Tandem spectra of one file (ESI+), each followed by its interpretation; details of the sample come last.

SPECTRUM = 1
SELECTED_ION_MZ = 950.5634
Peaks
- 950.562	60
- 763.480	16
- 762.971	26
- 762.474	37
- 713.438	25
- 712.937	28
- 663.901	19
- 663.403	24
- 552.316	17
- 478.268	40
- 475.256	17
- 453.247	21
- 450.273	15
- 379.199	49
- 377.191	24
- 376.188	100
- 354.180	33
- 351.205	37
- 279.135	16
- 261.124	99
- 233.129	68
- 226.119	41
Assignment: Unknown. Elutes at 3.9 min.

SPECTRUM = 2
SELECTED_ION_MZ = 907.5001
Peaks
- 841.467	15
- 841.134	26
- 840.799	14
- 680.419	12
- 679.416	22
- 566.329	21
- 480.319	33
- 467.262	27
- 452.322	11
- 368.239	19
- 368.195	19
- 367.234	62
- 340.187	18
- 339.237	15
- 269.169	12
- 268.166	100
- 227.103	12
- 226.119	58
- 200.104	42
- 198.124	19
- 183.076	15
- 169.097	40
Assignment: Low-mass fragments fit 169.097 C8H13N2O2+. Elutes at 3.9 min.

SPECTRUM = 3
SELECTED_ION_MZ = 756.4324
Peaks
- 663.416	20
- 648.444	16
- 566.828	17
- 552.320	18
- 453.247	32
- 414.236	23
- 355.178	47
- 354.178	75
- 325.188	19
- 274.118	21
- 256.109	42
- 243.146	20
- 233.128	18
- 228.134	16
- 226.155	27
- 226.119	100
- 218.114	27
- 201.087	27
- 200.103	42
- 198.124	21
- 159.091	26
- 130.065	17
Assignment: Low-mass fragments fit 159.091 C10H11N2+, 130.065 C9H8N+. Commonly read as 159.091 (tryptophan immonium), 130.065 (indole methylene), though other structures fit. Elutes at 4.0 min.

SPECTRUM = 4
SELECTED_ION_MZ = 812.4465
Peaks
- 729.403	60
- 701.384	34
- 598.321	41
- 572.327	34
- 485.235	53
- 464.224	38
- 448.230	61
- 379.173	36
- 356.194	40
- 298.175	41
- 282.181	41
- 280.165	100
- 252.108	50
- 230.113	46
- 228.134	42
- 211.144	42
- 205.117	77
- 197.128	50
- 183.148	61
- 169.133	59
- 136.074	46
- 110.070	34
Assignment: Low-mass fragments fit 110.070 C5H8N3+. Commonly read as 110.070 (histidine immonium), though other structures fit. Elutes at 4.0 min.

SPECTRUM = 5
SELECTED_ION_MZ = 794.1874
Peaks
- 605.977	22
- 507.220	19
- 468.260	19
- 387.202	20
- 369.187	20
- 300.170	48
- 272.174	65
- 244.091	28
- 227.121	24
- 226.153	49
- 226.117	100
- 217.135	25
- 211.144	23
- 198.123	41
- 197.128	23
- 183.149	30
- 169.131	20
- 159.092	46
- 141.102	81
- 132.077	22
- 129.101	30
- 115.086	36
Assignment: Low-mass fragments fit 159.092 C10H11N2+, 115.086 C5H11N2O+. Commonly read as 159.092 (tryptophan immonium), though other structures fit. Elutes at 4.1 min.

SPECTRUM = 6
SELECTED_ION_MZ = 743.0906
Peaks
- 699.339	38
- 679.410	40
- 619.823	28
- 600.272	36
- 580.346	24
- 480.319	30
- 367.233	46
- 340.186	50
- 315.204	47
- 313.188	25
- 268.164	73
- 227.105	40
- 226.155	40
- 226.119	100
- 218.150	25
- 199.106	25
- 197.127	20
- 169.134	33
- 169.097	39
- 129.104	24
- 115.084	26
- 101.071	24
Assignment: Low-mass fragments fit 169.134 C9H17N2O+, 169.097 C8H13N2O2+, 101.071 C4H9N2O+. Elutes at 4.1 min.

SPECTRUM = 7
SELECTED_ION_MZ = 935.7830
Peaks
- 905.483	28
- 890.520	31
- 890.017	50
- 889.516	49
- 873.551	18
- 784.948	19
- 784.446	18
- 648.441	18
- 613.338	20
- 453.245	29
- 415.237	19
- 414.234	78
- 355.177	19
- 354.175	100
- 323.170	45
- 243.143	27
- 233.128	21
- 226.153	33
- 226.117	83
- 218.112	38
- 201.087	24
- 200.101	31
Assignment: Not annotated. Elutes at 4.2 min.

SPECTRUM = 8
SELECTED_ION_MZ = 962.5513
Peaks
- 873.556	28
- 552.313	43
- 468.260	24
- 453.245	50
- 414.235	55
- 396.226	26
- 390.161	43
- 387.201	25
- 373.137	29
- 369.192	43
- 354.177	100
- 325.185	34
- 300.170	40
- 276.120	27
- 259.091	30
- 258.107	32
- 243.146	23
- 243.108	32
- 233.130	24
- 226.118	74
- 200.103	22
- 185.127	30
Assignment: Unknown. Elutes at 4.3 min.

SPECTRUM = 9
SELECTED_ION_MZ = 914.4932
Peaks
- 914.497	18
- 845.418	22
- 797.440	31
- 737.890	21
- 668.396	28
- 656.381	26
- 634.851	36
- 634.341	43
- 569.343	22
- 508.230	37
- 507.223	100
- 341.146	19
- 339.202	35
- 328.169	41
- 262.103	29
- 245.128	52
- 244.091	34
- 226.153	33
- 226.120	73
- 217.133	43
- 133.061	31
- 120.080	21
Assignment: Low-mass fragments fit 120.080 C8H10N+. Commonly read as 120.080 (phenylalanine immonium), though other structures fit. Elutes at 4.4 min.

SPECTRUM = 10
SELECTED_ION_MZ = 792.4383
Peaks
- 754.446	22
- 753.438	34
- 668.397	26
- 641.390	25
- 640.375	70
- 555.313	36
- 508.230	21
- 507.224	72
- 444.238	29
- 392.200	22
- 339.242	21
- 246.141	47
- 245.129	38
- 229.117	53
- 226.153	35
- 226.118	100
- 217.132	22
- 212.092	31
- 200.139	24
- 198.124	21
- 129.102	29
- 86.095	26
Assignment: Low-mass fragments fit 86.095 C5H12N+. Commonly read as 86.095 (leucine or isoleucine immonium), though other structures fit. Elutes at 4.4 min.

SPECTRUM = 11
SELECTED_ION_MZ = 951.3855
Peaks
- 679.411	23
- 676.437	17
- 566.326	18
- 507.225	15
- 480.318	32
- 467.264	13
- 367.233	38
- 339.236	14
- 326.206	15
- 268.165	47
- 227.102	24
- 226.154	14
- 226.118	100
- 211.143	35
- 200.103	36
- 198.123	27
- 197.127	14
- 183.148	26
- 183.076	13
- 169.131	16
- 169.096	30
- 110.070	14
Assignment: Low-mass fragments fit 110.070 C5H8N3+. Elutes at 4.5 min.

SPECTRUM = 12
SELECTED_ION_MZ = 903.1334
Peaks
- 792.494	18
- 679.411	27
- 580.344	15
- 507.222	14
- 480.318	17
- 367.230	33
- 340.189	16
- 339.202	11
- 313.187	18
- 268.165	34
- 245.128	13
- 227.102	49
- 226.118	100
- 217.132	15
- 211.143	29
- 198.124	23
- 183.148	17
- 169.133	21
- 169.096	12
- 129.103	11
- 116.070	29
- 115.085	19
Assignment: Low-mass fragments fit 169.133 C9H17N2O+, 129.103 C6H13N2O+, 116.070 C5H10NO2+. Elutes at 4.7 min.

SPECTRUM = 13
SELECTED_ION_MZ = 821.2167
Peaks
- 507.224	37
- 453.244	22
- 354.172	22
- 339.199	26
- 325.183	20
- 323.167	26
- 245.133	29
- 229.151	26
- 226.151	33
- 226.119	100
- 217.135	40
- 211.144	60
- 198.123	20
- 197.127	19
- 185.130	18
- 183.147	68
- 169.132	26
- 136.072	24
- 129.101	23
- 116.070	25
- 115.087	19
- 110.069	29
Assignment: Low-mass fragments fit 116.070 C5H10NO2+, 115.087 C5H11N2O+. Elutes at 4.7 min.

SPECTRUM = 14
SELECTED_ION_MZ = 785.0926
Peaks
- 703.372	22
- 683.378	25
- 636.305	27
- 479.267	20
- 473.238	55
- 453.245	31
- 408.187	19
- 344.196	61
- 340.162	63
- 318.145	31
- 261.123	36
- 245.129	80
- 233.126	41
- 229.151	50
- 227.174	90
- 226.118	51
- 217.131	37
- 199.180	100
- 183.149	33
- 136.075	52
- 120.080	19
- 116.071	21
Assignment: Low-mass fragments fit 120.080 C8H10N+, 116.071 C5H10NO2+. Commonly read as 120.080 (phenylalanine immonium), though other structures fit. Elutes at 5.2 min.

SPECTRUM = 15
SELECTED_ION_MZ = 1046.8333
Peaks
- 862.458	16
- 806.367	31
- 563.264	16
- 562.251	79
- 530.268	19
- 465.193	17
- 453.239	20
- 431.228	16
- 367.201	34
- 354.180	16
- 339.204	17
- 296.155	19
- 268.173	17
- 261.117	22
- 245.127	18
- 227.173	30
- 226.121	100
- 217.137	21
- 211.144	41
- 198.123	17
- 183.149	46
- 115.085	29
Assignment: Ion formula probably C64H113NNaO8+. This ion alone may not settle the call. Elutes at 5.3 min.

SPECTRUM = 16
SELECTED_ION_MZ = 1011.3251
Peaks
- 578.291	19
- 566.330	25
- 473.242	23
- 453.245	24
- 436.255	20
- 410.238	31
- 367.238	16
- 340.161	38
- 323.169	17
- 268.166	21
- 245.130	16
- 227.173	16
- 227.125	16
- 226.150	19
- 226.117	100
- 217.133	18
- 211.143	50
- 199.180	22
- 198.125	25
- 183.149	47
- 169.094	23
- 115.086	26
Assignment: Low-mass fragments fit 115.086 C5H11N2O+. Elutes at 5.5 min.

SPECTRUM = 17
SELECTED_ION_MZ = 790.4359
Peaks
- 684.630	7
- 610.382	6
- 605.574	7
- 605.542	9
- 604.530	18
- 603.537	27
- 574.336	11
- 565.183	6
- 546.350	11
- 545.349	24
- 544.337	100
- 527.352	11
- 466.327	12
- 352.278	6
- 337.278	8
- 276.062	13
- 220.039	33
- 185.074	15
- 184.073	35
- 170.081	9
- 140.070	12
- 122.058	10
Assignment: Losses from the precursor: C12H20O10 to 466.327. Elutes at 6.9 min.

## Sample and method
Organism or sample type: Homo sapiens
Instrument: maXis
Material: breast milk
Extract: methanol-water (4:1)
Clinical group: healthy
Method: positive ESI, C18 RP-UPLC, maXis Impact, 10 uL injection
